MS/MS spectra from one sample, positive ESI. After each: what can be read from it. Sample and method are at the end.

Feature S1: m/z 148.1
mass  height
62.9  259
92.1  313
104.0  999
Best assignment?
Reads as inorganic or metal-containing ion. This scan alone may not settle the call. The spectrum may be mixed. Retention time: 10.2 min.

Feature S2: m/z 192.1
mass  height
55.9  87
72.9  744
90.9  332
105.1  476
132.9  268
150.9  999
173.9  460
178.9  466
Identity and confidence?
Reads as inorganic or metal-containing ion. This scan alone may not settle the call. Retention time: 10.2 min.

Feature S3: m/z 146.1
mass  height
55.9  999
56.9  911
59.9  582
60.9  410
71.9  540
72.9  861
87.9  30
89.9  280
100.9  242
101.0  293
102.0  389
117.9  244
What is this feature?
Reads as inorganic or metal-containing ion. This scan alone may not settle the call. Retention time: 10.2 min.

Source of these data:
Instrument: ABI Sciex 5600 TripleTOF
Run type: standard
Run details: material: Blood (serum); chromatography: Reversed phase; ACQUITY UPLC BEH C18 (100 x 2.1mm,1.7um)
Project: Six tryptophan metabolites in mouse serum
